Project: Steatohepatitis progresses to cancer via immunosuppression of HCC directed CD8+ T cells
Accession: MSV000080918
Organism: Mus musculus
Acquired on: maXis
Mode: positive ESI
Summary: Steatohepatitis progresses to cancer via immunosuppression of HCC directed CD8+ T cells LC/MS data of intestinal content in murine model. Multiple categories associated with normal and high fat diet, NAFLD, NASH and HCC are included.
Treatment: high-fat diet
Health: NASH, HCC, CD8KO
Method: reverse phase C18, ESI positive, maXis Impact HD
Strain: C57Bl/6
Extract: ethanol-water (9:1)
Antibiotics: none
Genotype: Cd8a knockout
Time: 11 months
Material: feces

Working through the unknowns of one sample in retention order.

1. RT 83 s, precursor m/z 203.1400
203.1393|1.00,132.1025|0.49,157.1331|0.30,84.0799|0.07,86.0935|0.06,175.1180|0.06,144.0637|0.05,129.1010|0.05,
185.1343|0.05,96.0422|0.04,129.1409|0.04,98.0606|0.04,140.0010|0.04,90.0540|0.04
Ion C9H19N2O3+, likely [M+H]+ of C9H18N2O3; structure open. Class: Carboxylic acids and derivatives.
Peak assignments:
m/z 84.0799 C5H10N+ (C4H9NO3 lost)
m/z 90.0540 C3H8NO2+ (C6H11NO lost)
m/z 98.0606 C5H8NO+ (C4H11NO2 lost)
m/z 132.1025 C6H14NO2+ (C3H5NO lost)
m/z 157.1331 C8H17N2O+ (CH2O2 lost)
m/z 203.1393 C9H19N2O3+ (precursor)
Chance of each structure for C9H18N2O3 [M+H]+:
Ala-Ile, CCC(C)C(NC(=O)C(C)N)C(=O)O: 19%
Ala-Leu, CC(C)CC(NC(=O)C(C)N)C(=O)O: 16%
not listed: 65%

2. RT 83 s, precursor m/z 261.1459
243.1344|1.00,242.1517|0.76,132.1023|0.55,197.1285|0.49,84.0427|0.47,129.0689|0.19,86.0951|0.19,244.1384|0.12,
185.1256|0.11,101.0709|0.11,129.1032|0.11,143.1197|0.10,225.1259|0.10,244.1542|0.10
Ion C11H21N2O5+, likely [M+H]+ of C11H20N2O5; structure open. A better scan would help confirm this.
Peak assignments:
m/z 101.0709 C4H9N2O+ (C7H12O4 lost)
m/z 129.1032 C6H13N2O+ (C5H8O4 lost)
m/z 132.1023 C6H14NO2+ (C5H7NO3 lost)
m/z 197.1285 C10H17N2O2+ (CH2O2 + H2O lost)
m/z 225.1259 C11H17N2O3+ (2 H2O lost)
m/z 243.1344 C11H19N2O4+ (H2O lost)
Chance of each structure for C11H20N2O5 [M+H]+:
gamma-Glutamylleucine, CC(C)CC(NC(=O)CCC(N)C(=O)O)C(=O)O: 33%
2-[[(4S)-4-amino-4-carboxybutanoyl]amino]hexanoic acid, CCCCC(NC(=O)CCC(N)C(=O)O)C(=O)O: 5%
not listed: 62%

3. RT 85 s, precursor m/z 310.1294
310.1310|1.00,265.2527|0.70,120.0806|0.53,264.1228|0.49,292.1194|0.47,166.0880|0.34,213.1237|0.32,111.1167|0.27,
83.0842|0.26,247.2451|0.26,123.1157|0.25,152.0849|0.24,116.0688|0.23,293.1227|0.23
Tentative composition C15H20NO6+.

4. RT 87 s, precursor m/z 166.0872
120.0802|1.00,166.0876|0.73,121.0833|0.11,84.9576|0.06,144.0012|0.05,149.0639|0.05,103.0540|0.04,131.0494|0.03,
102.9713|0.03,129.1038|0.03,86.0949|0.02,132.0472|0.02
Likely Phenylalanine, NC(Cc1ccccc1)C(=O)O (C9H11NO2, [M+H]+). A better scan would help confirm this.
Peak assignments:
m/z 103.0540 C8H7+ (CH5NO2 lost)
m/z 120.0802 C8H10N+ phenylalanine immonium
m/z 166.0876 C9H12NO2+ (precursor)
Chance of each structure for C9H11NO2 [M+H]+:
Phenylalanine, NC(Cc1ccccc1)C(=O)O: 75%
not listed: 25%

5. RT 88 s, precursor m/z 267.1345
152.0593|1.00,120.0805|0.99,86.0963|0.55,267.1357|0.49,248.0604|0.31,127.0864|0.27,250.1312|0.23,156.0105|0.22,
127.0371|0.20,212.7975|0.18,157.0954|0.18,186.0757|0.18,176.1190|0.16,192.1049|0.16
Tentative composition C13H19N2O4+. A better scan would help confirm this.

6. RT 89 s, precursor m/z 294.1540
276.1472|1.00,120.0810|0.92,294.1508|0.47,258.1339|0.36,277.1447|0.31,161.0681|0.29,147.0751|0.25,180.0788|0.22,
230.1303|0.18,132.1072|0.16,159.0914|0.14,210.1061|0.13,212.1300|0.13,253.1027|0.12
Tentative composition C12H24NO7+. A better scan would help confirm this.
Peak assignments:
m/z 120.0810 C8H10N+ (C4H14O7 lost)
m/z 180.0788 C10H12O3+•
m/z 212.1300 C11H18NO3+ (CH6O4 lost)
m/z 258.1339 C12H20NO5+ (2 H2O lost)
m/z 276.1472 C12H22NO6+ (H2O lost)

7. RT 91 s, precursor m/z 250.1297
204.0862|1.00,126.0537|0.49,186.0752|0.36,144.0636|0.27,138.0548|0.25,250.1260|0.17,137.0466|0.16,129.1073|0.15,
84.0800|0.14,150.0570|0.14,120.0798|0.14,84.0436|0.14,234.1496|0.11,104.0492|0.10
[M+H]+ of C10H19NO6; best candidate, uncertain: CCOC1OC(CO)C(O)C(O)C1NC(C)=O. Class: Organooxygen compounds.
Peak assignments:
m/z 84.0436 C4H6NO+ (C6H14O5 lost)
m/z 84.0800 C5H10N+ (C5H10O6 lost)
m/z 104.0492 C7H6N+ (C3H14O6 lost)
m/z 137.0466 C7H7NO2+•
m/z 138.0548 C7H8NO2+ (C3H12O4 lost)
m/z 204.0862 C8H14NO5+ (C2H6O lost)
Chance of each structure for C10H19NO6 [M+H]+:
CCOC1OC(CO)C(O)C(O)C1NC(C)=O: 56%
not listed: 44%

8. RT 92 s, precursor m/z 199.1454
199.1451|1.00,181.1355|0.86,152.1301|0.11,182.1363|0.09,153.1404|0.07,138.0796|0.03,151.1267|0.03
Tentative composition C10H19N2O2+.
Peak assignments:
m/z 181.1355 C10H17N2O+ (H2O lost)
m/z 199.1451 C10H19N2O2+ (precursor)

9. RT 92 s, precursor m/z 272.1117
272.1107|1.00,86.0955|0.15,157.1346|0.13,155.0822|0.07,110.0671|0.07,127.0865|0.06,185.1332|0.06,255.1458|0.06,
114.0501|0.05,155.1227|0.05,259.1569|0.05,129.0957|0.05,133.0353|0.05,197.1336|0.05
Tentative composition C10H19NNaO6+. This ion alone may not settle the call.

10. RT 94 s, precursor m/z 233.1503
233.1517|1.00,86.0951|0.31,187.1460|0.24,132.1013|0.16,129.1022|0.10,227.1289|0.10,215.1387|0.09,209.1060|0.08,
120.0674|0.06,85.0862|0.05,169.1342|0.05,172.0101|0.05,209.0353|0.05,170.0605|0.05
Ion C10H21N2O4+, likely [M+H]+ of C10H20N2O4; structure open.

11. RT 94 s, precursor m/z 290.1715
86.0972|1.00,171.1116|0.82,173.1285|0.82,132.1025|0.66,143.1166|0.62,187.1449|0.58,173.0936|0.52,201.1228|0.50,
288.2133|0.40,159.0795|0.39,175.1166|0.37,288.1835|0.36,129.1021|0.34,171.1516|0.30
Ion C12H24N3O5+, likely [M+H]+ of C12H23N3O5; structure open.

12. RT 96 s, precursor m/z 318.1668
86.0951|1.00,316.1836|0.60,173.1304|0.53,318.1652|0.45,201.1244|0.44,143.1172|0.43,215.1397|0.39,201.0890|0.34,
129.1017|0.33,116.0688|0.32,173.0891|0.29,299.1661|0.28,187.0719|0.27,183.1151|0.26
Tentative composition C13H24N3O6+.
Peak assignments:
m/z 129.1017 C6H13N2O+ (C7H11NO5 lost)
m/z 143.1172 C7H15N2O+ (C6H9NO5 lost)
m/z 187.0719 C7H11N2O4+ (C6H13NO2 lost)
m/z 201.0890 C8H13N2O4+ (C5H11NO2 lost)
m/z 201.1244 C9H17N2O3+ (C4H7NO3 lost)
m/z 215.1397 C10H19N2O3+ (C3H5NO3 lost)
m/z 318.1652 C13H24N3O6+ (precursor)
Chance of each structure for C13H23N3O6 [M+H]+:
Leu-Asp-Ala, CC(C)CC(N)C(=O)NC(CC(=O)O)C(=O)NC(C)C(=O)O: 14%
Leu-Gly-Glu, CC(C)CC(N)C(=O)NCC(=O)NC(CCC(=O)O)C(=O)O: 9%
not listed: 77%

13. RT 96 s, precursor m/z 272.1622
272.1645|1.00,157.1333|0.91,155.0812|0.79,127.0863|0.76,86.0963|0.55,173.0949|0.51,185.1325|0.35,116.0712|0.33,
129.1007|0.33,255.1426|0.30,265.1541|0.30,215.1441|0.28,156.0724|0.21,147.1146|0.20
By mass alone: 116.0712 C5H10NO2+, 86.0963 C5H12N+.

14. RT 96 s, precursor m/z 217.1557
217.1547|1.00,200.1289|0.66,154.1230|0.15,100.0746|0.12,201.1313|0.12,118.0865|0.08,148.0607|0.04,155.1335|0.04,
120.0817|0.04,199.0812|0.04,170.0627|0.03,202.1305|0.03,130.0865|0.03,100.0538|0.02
Ion C10H21N2O3+, likely [M+H]+ of C10H20N2O3; structure open. A better scan would help confirm this.
Peak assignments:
m/z 118.0865 C5H12NO2+ (C5H9NO lost)
m/z 120.0817 C8H10N+ (C2H11NO3 lost)
m/z 154.1230 C9H16NO+ (CH5NO2 lost)
m/z 200.1289 C10H18NO3+ (NH3 lost)
m/z 217.1547 C10H21N2O3+ (precursor)
Chance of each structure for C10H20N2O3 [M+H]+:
2-(5-aminopentanoylamino)-3-methylbutanoic acid, CC(C)C(NC(=O)CCCCN)C(=O)O: 15%
not listed: 85%

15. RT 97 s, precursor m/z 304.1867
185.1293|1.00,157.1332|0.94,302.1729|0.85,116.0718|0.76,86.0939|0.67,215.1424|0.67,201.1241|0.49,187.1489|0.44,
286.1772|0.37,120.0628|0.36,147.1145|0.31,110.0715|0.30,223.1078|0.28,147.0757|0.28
Tentative composition C13H26N3O5+.
Peak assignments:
m/z 110.0715 C5H8N3+ (C8H18O5 lost)
m/z 116.0718 C5H10NO2+ (C8H16N2O3 lost)
m/z 147.0757 C5H11N2O3+ (C8H15NO2 lost)
m/z 157.1332 C8H17N2O+ (C5H9NO4 lost)
m/z 185.1293 C9H17N2O2+ (C4H9NO3 lost)
m/z 201.1241 C9H17N2O3+ (C4H9NO2 lost)
m/z 215.1424 C13H17N3+•
m/z 223.1078 C11H15N2O3+ (C2H11NO2 lost)
m/z 286.1772 C13H24N3O4+ (H2O lost)
Chance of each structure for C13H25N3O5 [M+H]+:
Ala-Leu-Thr, CC(C)CC(NC(=O)C(C)N)C(=O)NC(C(=O)O)C(C)O: 11%
Ala-Ile-Thr, CCC(C)C(NC(=O)C(C)N)C(=O)NC(C(=O)O)C(C)O: 4%
not listed: 85%
